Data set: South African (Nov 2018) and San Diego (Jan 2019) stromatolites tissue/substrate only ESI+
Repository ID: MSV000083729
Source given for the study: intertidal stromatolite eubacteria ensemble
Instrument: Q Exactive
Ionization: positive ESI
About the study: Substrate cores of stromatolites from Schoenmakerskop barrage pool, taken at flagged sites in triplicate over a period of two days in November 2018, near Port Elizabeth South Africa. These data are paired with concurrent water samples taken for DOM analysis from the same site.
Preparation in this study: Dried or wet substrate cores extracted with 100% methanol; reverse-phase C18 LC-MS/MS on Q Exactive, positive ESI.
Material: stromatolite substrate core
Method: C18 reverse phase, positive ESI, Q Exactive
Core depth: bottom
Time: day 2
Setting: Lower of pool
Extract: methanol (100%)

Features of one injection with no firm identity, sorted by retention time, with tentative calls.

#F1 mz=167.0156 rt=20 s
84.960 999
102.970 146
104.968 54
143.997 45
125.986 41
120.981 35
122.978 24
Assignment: Likely manganese adduct ion: MnC6H10NO+. Estimated probability 0.63.

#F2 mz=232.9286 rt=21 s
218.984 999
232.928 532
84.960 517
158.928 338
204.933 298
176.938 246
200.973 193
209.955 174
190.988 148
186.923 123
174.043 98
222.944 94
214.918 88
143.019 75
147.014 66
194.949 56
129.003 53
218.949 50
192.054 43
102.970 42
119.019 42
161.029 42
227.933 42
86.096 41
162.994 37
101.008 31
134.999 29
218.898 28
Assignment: Likely inorganic or metal-containing ion. Estimated probability 0.80.

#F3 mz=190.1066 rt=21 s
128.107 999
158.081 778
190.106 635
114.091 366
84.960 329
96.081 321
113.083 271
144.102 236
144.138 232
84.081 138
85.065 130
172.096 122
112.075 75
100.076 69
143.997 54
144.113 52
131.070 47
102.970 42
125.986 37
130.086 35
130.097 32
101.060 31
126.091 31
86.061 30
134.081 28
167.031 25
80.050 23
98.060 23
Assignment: Best ion formula, uncertain: C8H16NO4+. A better scan would help confirm this. Estimated probability 0.82.
Peak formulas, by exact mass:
  190.106 C8H16NO4+ (precursor)
  172.096 C8H14NO3+ (H2O lost)
  158.081 C7H12NO3+ (CH4O lost)
  144.102 C7H14NO2+ (CH2O2 lost)
  131.070 C6H11O3+ (C2H5NO lost)
  128.107 C7H14NO+ (CH2O3 lost)
  114.091 C6H12NO+ (C2H4O3 lost)
  112.075 C6H10NO+ (C2H6O3 lost)
  100.076 C5H10NO+ (C3H6O3 lost)
  96.081 C6H10N+ (C2H6O4 lost)
  85.065 C5H9O+
  84.081 C5H10N+

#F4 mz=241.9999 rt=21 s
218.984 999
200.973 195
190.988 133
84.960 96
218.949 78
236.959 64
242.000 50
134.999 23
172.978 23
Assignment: Likely inorganic or metal-containing ion. Estimated probability 0.80.

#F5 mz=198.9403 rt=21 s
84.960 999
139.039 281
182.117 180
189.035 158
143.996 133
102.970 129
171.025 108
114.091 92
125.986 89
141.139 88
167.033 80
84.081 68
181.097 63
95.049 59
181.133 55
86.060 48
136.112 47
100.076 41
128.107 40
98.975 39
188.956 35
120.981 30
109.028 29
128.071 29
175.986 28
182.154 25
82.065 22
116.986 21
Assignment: No confident match or formula.

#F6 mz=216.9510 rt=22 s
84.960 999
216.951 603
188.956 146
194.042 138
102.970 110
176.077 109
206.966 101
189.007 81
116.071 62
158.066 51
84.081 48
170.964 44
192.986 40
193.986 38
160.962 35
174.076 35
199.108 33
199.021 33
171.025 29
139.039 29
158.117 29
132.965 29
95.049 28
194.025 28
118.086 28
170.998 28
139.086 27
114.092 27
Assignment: Likely inorganic or metal-containing ion. Estimated probability 0.80.

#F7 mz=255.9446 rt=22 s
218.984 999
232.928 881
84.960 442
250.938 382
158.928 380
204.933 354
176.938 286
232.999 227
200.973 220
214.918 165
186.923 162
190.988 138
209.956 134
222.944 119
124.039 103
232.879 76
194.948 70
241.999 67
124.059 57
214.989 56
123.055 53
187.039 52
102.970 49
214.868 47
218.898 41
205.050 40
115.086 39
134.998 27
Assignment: Likely inorganic or metal-containing ion. Estimated probability 0.80.

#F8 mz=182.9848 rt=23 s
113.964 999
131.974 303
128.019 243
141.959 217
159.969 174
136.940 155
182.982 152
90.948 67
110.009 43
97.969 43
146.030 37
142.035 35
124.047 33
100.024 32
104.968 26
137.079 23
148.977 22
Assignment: Likely inorganic or metal-containing ion. A better scan would help confirm this. Estimated probability 0.78.

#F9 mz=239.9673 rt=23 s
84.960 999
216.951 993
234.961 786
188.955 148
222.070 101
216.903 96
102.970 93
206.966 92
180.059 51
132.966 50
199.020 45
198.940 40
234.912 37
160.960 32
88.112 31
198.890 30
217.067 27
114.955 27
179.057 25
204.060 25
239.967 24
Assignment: Likely inorganic or metal-containing ion. Estimated probability 0.80.

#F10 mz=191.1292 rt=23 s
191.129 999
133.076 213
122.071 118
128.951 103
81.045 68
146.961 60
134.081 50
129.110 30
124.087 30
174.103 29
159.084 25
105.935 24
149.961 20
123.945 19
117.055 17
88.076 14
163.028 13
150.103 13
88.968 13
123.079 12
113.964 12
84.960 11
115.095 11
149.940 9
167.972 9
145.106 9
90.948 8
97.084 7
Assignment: Best ion formula, uncertain: C10H15N4+. Estimated probability 0.59.
Peak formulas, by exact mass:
  191.129 C10H15N4+ (precursor)
  174.103 C10H12N3+ (NH3 lost)
  150.103 C8H12N3+ (C2H3N lost)
  133.076 C8H9N2+ (C2H6N2 lost)
  124.087 C6H10N3+ (C4H5N lost)
  122.071 C6H8N3+ (C4H7N lost)
  81.045 C4H5N2+

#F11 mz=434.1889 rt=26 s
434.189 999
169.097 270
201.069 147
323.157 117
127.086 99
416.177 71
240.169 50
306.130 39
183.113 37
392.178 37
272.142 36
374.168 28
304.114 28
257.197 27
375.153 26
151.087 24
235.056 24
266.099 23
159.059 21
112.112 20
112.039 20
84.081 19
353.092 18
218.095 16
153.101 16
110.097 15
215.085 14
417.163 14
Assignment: C17H32N5O4S2+; most likely C17H31N5O4S2 as [M+H]+. No structure assigned. Estimated probability 0.85.
Peak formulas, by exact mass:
  434.189 C17H32N5O4S2+ (precursor)
  417.163 C17H29N4O4S2+ (NH3 lost)
  416.177 C17H30N5O3S2+ (H2O lost)
  392.178 C15H30N5O3S2+ (C2H2O lost)
  374.168 C15H28N5O2S2+ (C2H4O2 lost)
  323.157 C12H27N4O2S2+
  306.130 C12H24N3O2S2+
  304.114 C12H22N3O2S2+
  272.142 C12H22N3O2S+
  266.099 C9H20N3O2S2+
  257.197 C12H25N4O2+
  235.056 C8H15N2O2S2+
  218.095 C8H16N3O2S+
  183.113 C9H15N2O2+
  169.097 C8H13N2O2+
  159.059 C6H11N2OS+
  153.101 C8H13N2O+
  151.087 C8H11N2O+
  127.086 C6H11N2O+
  112.112 C7H14N+
  112.039 C5H6NO2+
  110.097 C7H12N+
  84.081 C5H10N+

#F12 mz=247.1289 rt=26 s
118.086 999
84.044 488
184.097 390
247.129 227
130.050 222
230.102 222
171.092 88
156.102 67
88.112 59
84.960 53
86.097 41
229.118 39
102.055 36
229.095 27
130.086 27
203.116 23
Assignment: Likely gamma-glutamylvaline, CC(C)C(NC(=O)CCC(N)C(=O)O)C(=O)O (C10H18N2O5, [M+H]+). Estimated probability 0.72.
Ranked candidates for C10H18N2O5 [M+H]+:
  gamma-glutamylvaline, CC(C)C(NC(=O)CCC(N)C(=O)O)C(=O)O (72%)
  2-amino-5-[[(1S)-1-carboxybutyl]amino]-5-oxopentanoic acid, CCCC(NC(=O)CCC(N)C(=O)O)C(=O)O (8%)
  other (20%)
Peak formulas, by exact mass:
  247.129 C10H19N2O5+ (precursor)
  230.102 C10H16NO5+ (NH3 lost)
  184.097 C9H14NO3+ (CH5NO2 lost)
  156.102 C8H14NO2+ (C2H5NO3 lost)
  130.050 C5H8NO3+
  118.086 C5H12NO2+
  88.112 C5H14N+
  86.097 C5H12N+
  84.044 C4H6NO+

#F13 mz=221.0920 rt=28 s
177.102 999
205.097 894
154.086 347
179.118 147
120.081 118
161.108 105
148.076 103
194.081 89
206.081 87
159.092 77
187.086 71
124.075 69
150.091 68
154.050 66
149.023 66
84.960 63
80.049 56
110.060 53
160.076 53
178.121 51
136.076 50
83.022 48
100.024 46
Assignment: Best ion formula, uncertain: C11H13N2O3+. Estimated probability 0.87.
Peak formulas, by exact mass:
  194.081 C10H12NO3+ (HCN lost)
  177.102 C10H13N2O+ (CO2 lost)
  160.076 C10H10NO+ (CH3NO2 lost)
  159.092 C10H11N2+ (CH2O3 lost)
  154.086 C8H12NO2+ (C3HNO lost)
  154.050 C7H8NO3+ (C4H5N lost)
  150.091 C9H12NO+ (C2HNO2 lost)
  149.023 C8H5O3+ (C3H8N2 lost)
  148.076 C9H10NO+ (C2H3NO2 lost)
  136.076 C8H10NO+ (C3H3NO2 lost)
  124.075 C7H10NO+ (C4H3NO2 lost)
  120.081 C8H10N+
  110.060 C6H8NO+
  80.049 C5H6N+

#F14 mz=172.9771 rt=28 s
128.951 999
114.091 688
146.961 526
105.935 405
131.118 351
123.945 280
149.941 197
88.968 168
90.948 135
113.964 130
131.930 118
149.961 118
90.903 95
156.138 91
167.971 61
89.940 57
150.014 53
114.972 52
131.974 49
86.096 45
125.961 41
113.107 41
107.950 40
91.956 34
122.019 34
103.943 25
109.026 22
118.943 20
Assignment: Likely inorganic or metal-containing ion. Estimated probability 0.80.

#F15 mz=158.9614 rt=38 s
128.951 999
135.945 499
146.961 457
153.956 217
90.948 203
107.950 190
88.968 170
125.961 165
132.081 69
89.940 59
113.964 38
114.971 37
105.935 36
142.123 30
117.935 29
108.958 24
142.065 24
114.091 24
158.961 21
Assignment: Likely inorganic or metal-containing ion. Estimated probability 0.80.

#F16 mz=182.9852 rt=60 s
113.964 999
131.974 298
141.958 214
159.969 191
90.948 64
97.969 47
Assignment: Likely inorganic or metal-containing ion. Estimated probability 0.80.

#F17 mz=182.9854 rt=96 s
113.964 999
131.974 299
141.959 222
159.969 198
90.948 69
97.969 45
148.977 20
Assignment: Likely inorganic or metal-containing ion. Estimated probability 0.80.

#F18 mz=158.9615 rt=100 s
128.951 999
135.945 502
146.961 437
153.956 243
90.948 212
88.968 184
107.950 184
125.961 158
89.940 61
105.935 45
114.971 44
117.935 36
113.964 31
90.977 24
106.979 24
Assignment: Likely inorganic or metal-containing ion. Estimated probability 0.80.

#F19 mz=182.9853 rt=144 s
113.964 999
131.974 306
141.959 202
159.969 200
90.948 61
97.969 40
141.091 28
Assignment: Likely inorganic or metal-containing ion. Estimated probability 0.80.
